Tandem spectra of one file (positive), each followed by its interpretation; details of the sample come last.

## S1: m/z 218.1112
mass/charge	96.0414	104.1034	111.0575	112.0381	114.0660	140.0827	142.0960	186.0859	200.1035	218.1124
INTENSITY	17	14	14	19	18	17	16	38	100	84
Neutral losses: CH4O to 186.0859. Tentative formulas, best first: C8H16N3O4+ (54% of fragment height). If right, neutral C8H15N3O4, [M+H]+. Under C8H16N3O4+: fragment formulas: 200.1035 C8H14N3O3+, 186.0859 C7H12N3O3+, 142.0960 C6H12N3O+, 140.0827 C6H10N3O+, 114.0660 C4H8N3O+, 112.0381 C5H6NO2+. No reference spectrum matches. RT = 21 s

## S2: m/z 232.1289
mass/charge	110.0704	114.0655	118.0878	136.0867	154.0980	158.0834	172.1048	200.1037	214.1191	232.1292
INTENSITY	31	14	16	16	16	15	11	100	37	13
Ion formula probably C9H18N3O4+. Estimated probability 0.52. RT = 23 s.
Peak formulas, by exact mass: 110.0704 C5H8N3+; 114.0655 C4H8N3O+; 118.0878 C5H12NO2+; 136.0867 C7H10N3+ (loss of C2H8O4); 154.0980 C7H12N3O+ (loss of C2H6O3); 200.1037 C8H14N3O3+ (loss of CH4O); 214.1191 C9H16N3O3+ (loss of H2O); 232.1292 C9H18N3O4+ (precursor)

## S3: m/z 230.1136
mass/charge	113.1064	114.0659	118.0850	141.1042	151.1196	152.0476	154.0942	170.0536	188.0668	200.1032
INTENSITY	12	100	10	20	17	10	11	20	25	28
Neutral losses: CH2O to 200.1032, C3H6 to 188.0668. Fragments with one fitting formula: 118.0850 C5H12NO2+, 113.1064 C6H13N2+. Tentative formulas, best first: C9H16N3O4+ (67% of fragment height). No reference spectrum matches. RT = 43 s

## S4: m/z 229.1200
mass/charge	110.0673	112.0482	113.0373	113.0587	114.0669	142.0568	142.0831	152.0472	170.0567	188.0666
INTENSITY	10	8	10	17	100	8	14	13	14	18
Tentative formulas, best first: C10H17N2O4+ (56% of fragment height). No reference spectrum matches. RT = 53 s

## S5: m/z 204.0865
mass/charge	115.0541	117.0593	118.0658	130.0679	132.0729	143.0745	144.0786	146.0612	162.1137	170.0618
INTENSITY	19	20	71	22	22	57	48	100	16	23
Ion formula probably C8H14NO5+. This spectrum alone may not be enough to confirm it. Much of the strong signal is not assigned to this ion. RT = 55 s

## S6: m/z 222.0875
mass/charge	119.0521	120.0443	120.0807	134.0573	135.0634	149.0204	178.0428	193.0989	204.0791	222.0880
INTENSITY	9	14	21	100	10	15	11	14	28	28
Tentative formulas, best first: C10H12N3O3+ (67% of fragment height); C8H17NO4P+ (57% of fragment height). If right, neutral C10H11N3O3, [M+H]+. Under C10H12N3O3+: fragments: 134.0573 C3H8N3O3+, 120.0807 C8H10N+, 120.0443 C7H6NO+. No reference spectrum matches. RT = 60 s

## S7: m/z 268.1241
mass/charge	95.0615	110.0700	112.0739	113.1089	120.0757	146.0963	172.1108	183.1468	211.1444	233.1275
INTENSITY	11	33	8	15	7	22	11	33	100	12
Fragments with one fitting formula: 113.1089 C6H13N2+, 95.0615 C5H7N2+. No confident formula. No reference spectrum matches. RT = 83 s

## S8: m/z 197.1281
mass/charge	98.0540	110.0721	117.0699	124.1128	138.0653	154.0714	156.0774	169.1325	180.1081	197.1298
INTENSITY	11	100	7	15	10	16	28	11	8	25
Ion formula probably C10H17N2O2+. Estimated probability 0.52. RT = 90 s.
Peak formulas, by exact mass: 117.0699 C9H9+ (loss of CH8N2O2); 124.1128 C8H14N+ (loss of C2H3NO2); 169.1325 C9H17N2O+ (loss of CO); 197.1298 C10H17N2O2+ (precursor)

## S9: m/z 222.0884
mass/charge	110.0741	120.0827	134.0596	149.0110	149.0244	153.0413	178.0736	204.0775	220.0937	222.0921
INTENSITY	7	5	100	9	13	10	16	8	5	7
Tentative formulas, best first: C15H12NO+ (35% of fragment height); C10H12N3O3+ (55% of fragment height). If right, neutral C15H11NO, [M+H]+. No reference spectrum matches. RT = 94 s

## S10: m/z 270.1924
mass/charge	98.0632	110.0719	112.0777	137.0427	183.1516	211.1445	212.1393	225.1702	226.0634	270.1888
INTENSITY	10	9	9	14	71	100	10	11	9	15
Ion formula probably C12H24N5O2+. Estimated probability 0.52. RT = 100 s.
Candidates for C12H23N5O2 [M+H]+, with the chance of each: cyclo(L-Leu-Arg), CC(C)CC1NC(=O)C(CCCNC(=N)N)NC1=O: 0.40; none of these: 0.60
Peak formulas, by exact mass: 110.0719 C5H8N3+; 211.1445 C11H19N2O2+ (loss of CH5N3); 212.1393 C10H18N3O2+ (loss of C2H6N2); 225.1702 C11H21N4O+ (loss of CH3NO)

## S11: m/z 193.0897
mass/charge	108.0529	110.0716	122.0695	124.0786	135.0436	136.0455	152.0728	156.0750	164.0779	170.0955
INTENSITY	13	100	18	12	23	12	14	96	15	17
No confident formula. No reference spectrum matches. RT = 101 s

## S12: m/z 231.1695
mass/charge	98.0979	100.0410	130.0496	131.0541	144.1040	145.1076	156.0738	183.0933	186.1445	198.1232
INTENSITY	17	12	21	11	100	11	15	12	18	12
Fragments with one fitting formula: 98.0979 C6H12N+. No confident formula. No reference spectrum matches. RT = 150 s

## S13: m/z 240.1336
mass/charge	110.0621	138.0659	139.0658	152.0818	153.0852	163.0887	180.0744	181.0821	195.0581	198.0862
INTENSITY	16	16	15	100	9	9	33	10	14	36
Ion formula probably C11H18N3O3+. Estimated probability 0.54. RT = 162 s.
Peak formulas, by exact mass: 138.0659 C6H8N3O+; 152.0818 C7H10N3O+ (loss of C4H8O2); 198.0862 C8H12N3O3+ (loss of C3H6)

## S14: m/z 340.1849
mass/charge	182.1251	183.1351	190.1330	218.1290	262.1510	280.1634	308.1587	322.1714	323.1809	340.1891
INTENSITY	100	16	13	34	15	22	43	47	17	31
Neutral losses: CH4O to 308.1587, C2H4O2 to 280.1634. No confident formula. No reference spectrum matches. RT = 164 s

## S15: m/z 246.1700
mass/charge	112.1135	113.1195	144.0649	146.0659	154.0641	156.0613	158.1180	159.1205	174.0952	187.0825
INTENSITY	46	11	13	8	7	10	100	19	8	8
Ion formula probably C12H24NO4+. Estimated probability 0.79. RT = 173 s.
Peak formulas, by exact mass: 112.1135 C7H14N+; 144.0649 C6H10NO3+; 158.1180 C8H16NO2+ (loss of C4H8O2)

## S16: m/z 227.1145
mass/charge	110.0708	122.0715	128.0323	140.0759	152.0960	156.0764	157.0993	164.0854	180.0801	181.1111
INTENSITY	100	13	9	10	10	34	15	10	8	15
[M+H]+ of C9H14N4O3; a weak lead is Carnosine, NCCC(=O)NC(Cc1cnc[nH]1)C(=O)O or something close to it. Likely class: Carboxylic acids and derivatives. Estimated probability 0.58. RT = 179 s.
Candidates for C9H14N4O3 [M+H]+, with the chance of each: Carnosine, NCCC(=O)NC(Cc1cnc[nH]1)C(=O)O: 0.38; Alanylhistidine, CC(N)C(=O)NC(Cc1cnc[nH]1)C(=O)O: 0.16; CNCC(=O)NC(Cc1cnc[nH]1)C(=O)O: 0.04; none of these: 0.42
Peak formulas, by exact mass: 110.0708 C5H8N3+; 122.0715 C6H8N3+; 156.0764 C6H10N3O2+ (loss of C3H5NO)

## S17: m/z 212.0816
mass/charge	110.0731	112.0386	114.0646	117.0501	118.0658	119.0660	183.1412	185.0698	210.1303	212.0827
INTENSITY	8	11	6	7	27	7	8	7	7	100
Neutral losses: HCN to 185.0698. Fragments with one fitting formula: 114.0646 C4H8N3O+. No confident formula. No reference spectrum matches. RT = 181 s

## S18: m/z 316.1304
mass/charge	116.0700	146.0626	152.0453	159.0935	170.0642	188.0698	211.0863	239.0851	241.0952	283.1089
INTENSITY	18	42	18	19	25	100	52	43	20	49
Fragments with one fitting formula: 116.0700 C5H10NO2+. No confident formula. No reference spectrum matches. RT = 182 s

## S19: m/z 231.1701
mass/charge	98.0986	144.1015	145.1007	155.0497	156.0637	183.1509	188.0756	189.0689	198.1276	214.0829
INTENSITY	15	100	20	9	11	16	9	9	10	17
Tentative formulas, best first: C11H23N2O3+ (35% of fragment height). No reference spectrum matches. RT = 186 s

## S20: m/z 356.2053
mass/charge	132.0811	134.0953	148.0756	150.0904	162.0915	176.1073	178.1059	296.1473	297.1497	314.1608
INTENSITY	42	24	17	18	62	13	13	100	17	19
Neutral losses: C3H6 to 314.1608. Tentative formulas, best first: C18H30NO6+ (73% of fragment height). Under C18H30NO6+: fragment formulas: 314.1608 C15H24NO6+, 296.1473 C15H22NO5+, 178.1059 C7H16NO4+, 176.1073 C11H14NO+, 162.0915 C10H12NO+, 150.0904 C9H12NO+. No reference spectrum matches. RT = 210 s

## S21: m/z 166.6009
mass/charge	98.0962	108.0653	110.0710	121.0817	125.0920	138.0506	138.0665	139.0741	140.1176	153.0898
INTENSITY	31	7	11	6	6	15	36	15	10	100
No confident formula. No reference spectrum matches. RT = 211 s

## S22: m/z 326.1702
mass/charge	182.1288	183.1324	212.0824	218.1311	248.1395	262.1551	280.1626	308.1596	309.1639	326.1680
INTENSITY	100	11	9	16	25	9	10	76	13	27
Ion formula probably C15H24N3O5+. Estimated probability 0.56. RT = 212 s.
Peak formulas, by exact mass: 182.1288 C9H16N3O+; 212.0824 C12H10N3O+; 248.1395 C13H18N3O2+ (loss of C2H6O3); 262.1551 C14H20N3O2+ (loss of CH2O2 + H2O); 280.1626 C14H22N3O3+ (loss of CH2O2); 308.1596 C15H22N3O4+ (loss of H2O); 326.1680 C15H24N3O5+ (precursor)

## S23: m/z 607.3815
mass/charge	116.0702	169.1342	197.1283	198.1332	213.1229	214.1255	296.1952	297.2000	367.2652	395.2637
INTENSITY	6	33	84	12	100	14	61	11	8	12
[M+H]+ of C30H50N6O7; a weak lead is CC(C)C(NC(=O)C1CCCN1)C(=O)NC(C(=O)NC(C(=O)N1CCCC1C(=O)N1CCCC1C(=O)O)C(C)C)C(C)C or something close to it. Estimated probability 0.64. RT = 212 s.
Candidates for C30H50N6O7 [M+H]+, with the chance of each: CC(C)C(NC(=O)C1CCCN1)C(=O)NC(C(=O)NC(C(=O)N1CCCC1C(=O)N1CCCC1C(=O)O)C(C)C)C(C)C: 0.64; CC(C)C(N)C(=O)N1CCCC1C(=O)NC(C(=O)NC(C(=O)N1CCCC1C(=O)N1CCCC1C(=O)O)C(C)C)C(C)C (in silico): 0.04; none of these: 0.32
Peak formulas, by exact mass: 116.0702 C5H10NO2+; 169.1342 C9H17N2O+; 197.1283 C10H17N2O2+; 213.1229 C10H17N2O3+

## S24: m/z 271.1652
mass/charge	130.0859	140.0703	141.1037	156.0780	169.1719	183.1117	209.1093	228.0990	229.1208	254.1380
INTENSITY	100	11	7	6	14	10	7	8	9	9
Ion formula probably C13H23N2O4+. Estimated probability 0.54. RT = 214 s.
Peak formulas, by exact mass: 130.0859 C6H12NO2+; 140.0703 C7H10NO2+; 141.1037 C7H13N2O+; 183.1117 C9H15N2O2+ (loss of C4H8O2); 254.1380 C13H20NO4+ (loss of NH3)

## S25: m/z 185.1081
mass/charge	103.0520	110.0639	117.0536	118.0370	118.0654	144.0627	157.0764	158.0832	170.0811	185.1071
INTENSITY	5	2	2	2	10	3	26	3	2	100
Ion formula probably C12H13N2+. This spectrum alone may not be enough to confirm it. Estimated probability 0.61. RT = 214 s.
Peak formulas, by exact mass: 118.0654 C8H8N+ (loss of C4H5N); 157.0764 C10H9N2+ (loss of C2H4); 185.1071 C12H13N2+ (precursor)

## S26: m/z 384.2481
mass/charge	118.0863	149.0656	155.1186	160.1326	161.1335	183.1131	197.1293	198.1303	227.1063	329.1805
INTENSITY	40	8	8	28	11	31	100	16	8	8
Ion formula probably C22H35NNaO3+. This ion alone may not settle the call. Estimated probability 0.59. RT = 256 s.
Peak formulas, by exact mass: 118.0863 C5H12NO2+; 160.1326 C8H18NO2+; 227.1063 C13H16NaO2+

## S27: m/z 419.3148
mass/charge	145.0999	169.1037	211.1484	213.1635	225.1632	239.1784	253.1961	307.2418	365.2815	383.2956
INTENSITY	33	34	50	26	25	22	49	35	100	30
Ion formula probably C26H43O4+. Estimated probability 0.78. RT = 278 s.
Peak formulas, by exact mass: 145.0999 C11H13+; 211.1484 C16H19+; 213.1635 C16H21+; 225.1632 C17H21+; 307.2418 C23H31+; 365.2815 C26H37O+ (loss of 3 H2O); 383.2956 C26H39O2+ (loss of 2 H2O)

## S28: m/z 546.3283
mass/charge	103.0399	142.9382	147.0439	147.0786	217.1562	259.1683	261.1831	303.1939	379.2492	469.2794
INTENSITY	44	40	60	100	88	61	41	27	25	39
No confident formula. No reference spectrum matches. RT = 312 s

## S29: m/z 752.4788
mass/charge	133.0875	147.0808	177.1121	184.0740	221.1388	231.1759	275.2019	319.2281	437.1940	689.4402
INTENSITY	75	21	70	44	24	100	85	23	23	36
Tentative formulas, best first: C43H66N3O8+ (96% of fragment height). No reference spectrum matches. RT = 324 s

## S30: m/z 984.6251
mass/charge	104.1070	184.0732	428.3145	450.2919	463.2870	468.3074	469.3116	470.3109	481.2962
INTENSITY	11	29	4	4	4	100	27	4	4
Ion formula probably C52H94N3O10S2+. This ion alone may not settle the call. Estimated probability 0.59. RT = 325 s.
Peak formulas, by exact mass: 104.1070 C5H14NO+

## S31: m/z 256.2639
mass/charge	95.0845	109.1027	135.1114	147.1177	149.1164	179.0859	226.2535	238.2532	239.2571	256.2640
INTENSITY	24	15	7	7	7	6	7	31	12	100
Ion formula probably C16H34NO+. Estimated probability 0.66. RT = 332 s.
Peak formulas, by exact mass: 95.0845 C7H11+; 109.1027 C8H13+; 226.2535 C15H32N+ (loss of CH2O); 238.2532 C16H32N+ (loss of H2O); 256.2640 C16H34NO+ (precursor)

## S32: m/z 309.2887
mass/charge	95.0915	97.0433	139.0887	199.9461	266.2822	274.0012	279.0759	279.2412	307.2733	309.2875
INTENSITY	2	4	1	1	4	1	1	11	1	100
Neutral losses: HNCO to 266.2822. No confident formula. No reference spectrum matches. RT = 394 s

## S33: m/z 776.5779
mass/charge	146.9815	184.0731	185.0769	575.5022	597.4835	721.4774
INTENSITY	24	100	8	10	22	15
Ion formula probably C42H83NO9P+. Estimated probability 0.62. RT = 495 s.
Peak formulas, by exact mass: 575.5022 C37H67O4+

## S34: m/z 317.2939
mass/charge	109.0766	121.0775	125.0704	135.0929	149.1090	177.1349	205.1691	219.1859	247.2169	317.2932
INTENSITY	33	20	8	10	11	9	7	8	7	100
Ion formula probably C21H37N2+. Estimated probability 0.57. RT = 498 s.
Peak formulas, by exact mass: 109.0766 C6H9N2+; 121.0775 C7H9N2+; 135.0929 C8H11N2+; 205.1691 C13H21N2+; 219.1859 C14H23N2+ (loss of C7H14); 247.2169 C16H27N2+ (loss of C5H10); 317.2932 C21H37N2+ (precursor)

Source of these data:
Source given for the study: animalia
Mass spectrometer: maXis
Preparation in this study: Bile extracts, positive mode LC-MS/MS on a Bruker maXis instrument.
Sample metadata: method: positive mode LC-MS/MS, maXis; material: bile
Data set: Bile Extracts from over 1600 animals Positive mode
